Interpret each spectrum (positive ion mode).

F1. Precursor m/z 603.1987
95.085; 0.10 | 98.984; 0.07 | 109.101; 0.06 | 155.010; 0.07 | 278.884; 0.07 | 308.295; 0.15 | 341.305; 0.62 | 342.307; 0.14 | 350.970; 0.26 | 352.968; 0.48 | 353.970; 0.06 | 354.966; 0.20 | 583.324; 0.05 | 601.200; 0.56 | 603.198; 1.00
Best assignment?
Small ions: 109.101 C8H13+, 95.085 C7H11+. Formula: undetermined. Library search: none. Retention time: 11.6 min.

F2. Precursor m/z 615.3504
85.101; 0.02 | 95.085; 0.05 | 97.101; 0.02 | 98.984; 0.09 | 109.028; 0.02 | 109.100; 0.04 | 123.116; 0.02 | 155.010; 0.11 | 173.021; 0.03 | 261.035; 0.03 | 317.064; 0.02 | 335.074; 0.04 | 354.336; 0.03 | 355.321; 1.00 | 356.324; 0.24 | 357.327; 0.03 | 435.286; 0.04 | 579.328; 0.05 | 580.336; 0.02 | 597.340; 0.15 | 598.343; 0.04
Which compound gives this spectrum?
A weak lead: LPI 19:0, C28H55O12P, [M+H]+. (p = 0.62). Retention time: 11.9 min.
Fragment ions: 597.340: C28H54O11P+ | 579.328: C28H52O10P+ | 355.321: C22H43O3+ | 155.010: C3H8O5P+ | 98.984: H4O4P+ | 95.085: C7H11+

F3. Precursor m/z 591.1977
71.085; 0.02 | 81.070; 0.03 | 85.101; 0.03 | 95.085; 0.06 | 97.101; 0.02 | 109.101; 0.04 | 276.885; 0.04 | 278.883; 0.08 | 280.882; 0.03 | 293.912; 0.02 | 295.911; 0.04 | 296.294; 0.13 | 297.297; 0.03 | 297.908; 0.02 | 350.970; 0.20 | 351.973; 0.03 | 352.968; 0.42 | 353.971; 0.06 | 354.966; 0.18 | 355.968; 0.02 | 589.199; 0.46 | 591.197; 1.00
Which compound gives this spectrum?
Small ions: 109.101 C8H13+, 95.085 C7H11+, 85.101 C6H13+, 81.070 C6H9+. Formula: undetermined. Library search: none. Retention time: 12.0 min.

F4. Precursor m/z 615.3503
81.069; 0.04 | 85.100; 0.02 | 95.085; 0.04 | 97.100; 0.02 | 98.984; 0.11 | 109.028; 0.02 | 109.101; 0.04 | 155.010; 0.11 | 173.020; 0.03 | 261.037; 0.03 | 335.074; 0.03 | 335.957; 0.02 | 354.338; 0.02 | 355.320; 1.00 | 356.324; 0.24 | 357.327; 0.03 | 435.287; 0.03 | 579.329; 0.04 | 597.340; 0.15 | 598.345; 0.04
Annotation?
A weak lead: LPI 19:0, C28H55O12P, [M+H]+. (p = 0.62). Retention time: 12.0 min.
Fragment ions: 597.340: C28H54O11P+ | 579.329: C28H52O10P+ | 355.320: C22H43O3+ | 155.010: C3H8O5P+ | 109.101: C8H13+ | 98.984: H4O4P+

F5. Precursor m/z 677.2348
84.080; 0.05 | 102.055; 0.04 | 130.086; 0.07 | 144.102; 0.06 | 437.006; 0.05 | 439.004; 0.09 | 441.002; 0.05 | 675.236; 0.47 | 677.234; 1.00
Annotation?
Small ions: 144.102 C7H14NO2+, 102.055 C4H8NO2+, 84.080 C5H10N+. Formula: undetermined. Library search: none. Retention time: 12.0 min.

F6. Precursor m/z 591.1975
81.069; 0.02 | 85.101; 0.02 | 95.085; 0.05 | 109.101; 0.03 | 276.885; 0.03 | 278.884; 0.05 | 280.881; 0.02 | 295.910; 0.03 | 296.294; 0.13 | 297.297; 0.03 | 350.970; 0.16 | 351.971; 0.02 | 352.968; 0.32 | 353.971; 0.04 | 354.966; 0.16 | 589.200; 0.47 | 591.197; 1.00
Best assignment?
Small ions: 109.101 C8H13+, 95.085 C7H11+. Formula: undetermined. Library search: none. Retention time: 12.0 min.

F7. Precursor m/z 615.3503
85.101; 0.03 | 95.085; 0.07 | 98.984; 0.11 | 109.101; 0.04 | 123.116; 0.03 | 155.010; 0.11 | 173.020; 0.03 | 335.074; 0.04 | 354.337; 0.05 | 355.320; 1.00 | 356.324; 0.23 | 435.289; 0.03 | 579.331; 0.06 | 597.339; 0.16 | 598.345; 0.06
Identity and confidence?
A weak lead: LPI 19:0, C28H55O12P, [M+H]+. (p = 0.62). Retention time: 12.0 min.
Fragment ions: 597.339: C28H54O11P+ | 355.320: C22H43O3+ | 155.010: C3H8O5P+ | 98.984: H4O4P+ | 95.085: C7H11+

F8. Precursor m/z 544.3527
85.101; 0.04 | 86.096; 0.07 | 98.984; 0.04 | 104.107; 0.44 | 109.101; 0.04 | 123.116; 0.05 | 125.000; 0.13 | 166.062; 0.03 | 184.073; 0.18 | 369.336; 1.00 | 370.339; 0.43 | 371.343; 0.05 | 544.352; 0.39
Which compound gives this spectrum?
Ion formula probably C27H56KNO5P+. This ion alone may not settle the call. Retention time: 12.5 min.

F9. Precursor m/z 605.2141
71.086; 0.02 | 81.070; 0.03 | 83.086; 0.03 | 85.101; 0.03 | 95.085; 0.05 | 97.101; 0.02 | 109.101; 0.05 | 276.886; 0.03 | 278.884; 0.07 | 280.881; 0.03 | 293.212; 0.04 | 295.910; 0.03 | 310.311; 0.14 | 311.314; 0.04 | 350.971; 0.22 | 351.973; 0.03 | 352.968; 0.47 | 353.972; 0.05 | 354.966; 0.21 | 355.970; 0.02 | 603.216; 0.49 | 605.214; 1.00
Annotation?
Small ions: 109.101 C8H13+, 95.085 C7H11+, 85.101 C6H13+, 83.086 C6H11+, 81.070 C6H9+. Formula: undetermined. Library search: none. Retention time: 12.6 min.

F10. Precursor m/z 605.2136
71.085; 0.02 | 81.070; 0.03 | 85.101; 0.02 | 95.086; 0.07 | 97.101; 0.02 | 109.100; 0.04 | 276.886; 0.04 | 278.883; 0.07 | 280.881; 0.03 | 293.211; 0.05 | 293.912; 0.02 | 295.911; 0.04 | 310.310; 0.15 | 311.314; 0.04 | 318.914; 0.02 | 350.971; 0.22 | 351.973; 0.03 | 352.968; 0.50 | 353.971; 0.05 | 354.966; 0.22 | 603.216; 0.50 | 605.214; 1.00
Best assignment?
Small ions: 109.100 C8H13+, 95.086 C7H11+, 81.070 C6H9+. Formula: undetermined. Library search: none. Retention time: 12.6 min.

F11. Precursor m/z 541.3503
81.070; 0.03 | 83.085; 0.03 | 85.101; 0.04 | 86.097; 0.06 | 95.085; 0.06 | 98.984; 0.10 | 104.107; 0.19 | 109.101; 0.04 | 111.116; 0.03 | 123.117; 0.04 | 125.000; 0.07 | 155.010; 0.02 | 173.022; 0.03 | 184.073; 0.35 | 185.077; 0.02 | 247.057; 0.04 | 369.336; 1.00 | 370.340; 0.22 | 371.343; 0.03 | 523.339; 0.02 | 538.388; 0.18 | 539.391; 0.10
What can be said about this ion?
Small ions: 104.107 C5H14NO+, 95.085 C7H11+, 86.097 C5H12N+. Commonly read as 104.107 (choline), though other structures fit. Formula: undetermined. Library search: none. Retention time: 12.6 min.

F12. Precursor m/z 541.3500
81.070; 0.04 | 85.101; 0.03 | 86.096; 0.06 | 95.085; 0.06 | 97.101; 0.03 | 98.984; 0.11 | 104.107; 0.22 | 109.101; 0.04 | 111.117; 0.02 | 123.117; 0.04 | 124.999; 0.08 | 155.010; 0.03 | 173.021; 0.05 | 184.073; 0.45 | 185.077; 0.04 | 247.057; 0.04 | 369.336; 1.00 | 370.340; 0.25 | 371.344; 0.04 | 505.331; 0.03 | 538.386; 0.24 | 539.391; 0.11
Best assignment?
Small ions: 104.107 C5H14NO+, 95.085 C7H11+, 86.096 C5H12N+. Commonly read as 104.107 (choline), though other structures fit. Formula: undetermined. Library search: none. Retention time: 12.6 min.

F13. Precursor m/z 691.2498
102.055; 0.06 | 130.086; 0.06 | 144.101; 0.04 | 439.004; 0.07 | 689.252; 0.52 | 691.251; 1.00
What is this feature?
Small ions: 130.086 C6H12NO2+, 102.055 C4H8NO2+. Formula: undetermined. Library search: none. Retention time: 12.7 min.

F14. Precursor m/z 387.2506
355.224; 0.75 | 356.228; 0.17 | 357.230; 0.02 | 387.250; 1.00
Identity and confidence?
Ion formula probably C22H36NaO4+. (p = 0.69). Retention time: 13.4 min.
Fragment ions: 387.250: C22H36NaO4+ (precursor) | 355.224: C21H32NaO3+

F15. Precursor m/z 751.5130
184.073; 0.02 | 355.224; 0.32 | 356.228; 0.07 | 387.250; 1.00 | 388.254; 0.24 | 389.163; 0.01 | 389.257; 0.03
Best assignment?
Ion formula probably C44H72NaO8+. (p = 0.73). Retention time: 13.4 min.
Fragment ions: 387.250: C22H36NaO4+ | 355.224: C21H32NaO3+

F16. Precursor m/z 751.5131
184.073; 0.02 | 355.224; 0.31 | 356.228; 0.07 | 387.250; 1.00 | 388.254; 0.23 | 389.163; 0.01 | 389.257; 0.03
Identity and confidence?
Ion formula probably C44H72NaO8+. (p = 0.73). Retention time: 13.5 min.
Fragment ions: 387.250: C22H36NaO4+ | 355.224: C21H32NaO3+

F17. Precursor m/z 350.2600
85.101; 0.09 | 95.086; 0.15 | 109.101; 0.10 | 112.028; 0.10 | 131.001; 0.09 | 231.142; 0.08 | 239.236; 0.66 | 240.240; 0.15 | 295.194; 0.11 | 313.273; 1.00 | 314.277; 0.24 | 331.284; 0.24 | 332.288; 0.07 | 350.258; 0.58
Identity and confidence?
Small ions: 109.101 C8H13+, 95.086 C7H11+, 85.101 C6H13+. Formula: undetermined. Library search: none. Retention time: 13.9 min.

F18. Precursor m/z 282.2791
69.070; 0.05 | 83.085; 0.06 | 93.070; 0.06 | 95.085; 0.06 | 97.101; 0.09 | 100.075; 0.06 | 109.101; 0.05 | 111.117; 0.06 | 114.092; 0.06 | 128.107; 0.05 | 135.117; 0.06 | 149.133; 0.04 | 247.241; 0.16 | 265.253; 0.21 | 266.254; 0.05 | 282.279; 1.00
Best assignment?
A weak lead: FA 18:1 amide, C18H35NO, [M+H]+. (p = 0.58). Retention time: 14.0 min.
Fragment ions: 282.279: C18H36NO+ (precursor) | 265.253: C18H33O+ | 247.241: C18H31+ | 149.133: C11H17+ | 135.117: C10H15+ | 128.107: C7H14NO+ | 114.092: C6H12NO+ | 111.117: C8H15+ | 109.101: C8H13+ | 100.075: C5H10NO+ | 97.101: C7H13+ | 95.085: C7H11+ | 93.070: C7H9+ | 83.085: C6H11+ | 69.070: C5H9+

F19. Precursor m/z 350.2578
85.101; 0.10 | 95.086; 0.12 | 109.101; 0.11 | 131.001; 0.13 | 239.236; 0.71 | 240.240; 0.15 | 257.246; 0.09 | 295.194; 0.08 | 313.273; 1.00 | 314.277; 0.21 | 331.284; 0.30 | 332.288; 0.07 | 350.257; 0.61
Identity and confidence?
Small ions: 109.101 C8H13+, 95.086 C7H11+, 85.101 C6H13+. Formula: undetermined. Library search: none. Retention time: 14.0 min.

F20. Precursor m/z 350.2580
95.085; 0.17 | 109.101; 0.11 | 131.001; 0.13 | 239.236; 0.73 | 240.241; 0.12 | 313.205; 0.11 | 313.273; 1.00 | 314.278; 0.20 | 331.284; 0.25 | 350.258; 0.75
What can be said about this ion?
Small ions: 109.101 C8H13+, 95.085 C7H11+. Formula: undetermined. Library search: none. Retention time: 14.1 min.

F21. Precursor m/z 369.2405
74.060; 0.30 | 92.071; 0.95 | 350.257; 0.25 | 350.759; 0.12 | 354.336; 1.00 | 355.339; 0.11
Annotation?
Ion formula probably C19H38KO4+. This ion alone may not settle the call. Some main peaks are unassigned, so the spectrum may be mixed. Retention time: 14.1 min.

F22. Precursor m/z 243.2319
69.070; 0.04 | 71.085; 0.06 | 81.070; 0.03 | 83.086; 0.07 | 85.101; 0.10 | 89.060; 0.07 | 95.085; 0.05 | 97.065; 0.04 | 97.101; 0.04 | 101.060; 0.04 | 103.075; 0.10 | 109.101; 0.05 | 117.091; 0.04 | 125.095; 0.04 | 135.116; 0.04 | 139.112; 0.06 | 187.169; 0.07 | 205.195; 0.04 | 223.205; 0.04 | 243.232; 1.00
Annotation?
A weak lead: FA 15:0, C15H30O2, [M+H]+. (p = 0.64). Retention time: 14.1 min.
Fragment ions: 243.232: C15H31O2+ (precursor) | 187.169: C11H23O2+ | 125.095: C8H13O+ | 117.091: C6H13O2+ | 109.101: C8H13+ | 103.075: C5H11O2+ | 101.060: C5H9O2+ | 97.101: C7H13+ | 97.065: C6H9O+ | 95.085: C7H11+ | 85.101: C6H13+ | 83.086: C6H11+ | 81.070: C6H9+ | 71.085: C5H11+ | 69.070: C5H9+

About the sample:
Species: Suberea (sponge)
Preparation in this study: Freeze-dried sponge tissue extracted in dichloromethane-methanol 1:1, resuspended in methanol; C18 reversed-phase UPLC, Bruker ImpactII Qq-TOF, positive ESI, data-dependent MS/MS.
Extract: dichloromethane-methanol (1:1)
Material: frozen sponge tissue
Setting: Solomon Islands
Method: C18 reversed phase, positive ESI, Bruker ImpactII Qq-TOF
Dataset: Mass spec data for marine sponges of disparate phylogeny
Tags: Marine sponge, Natural products
Accession: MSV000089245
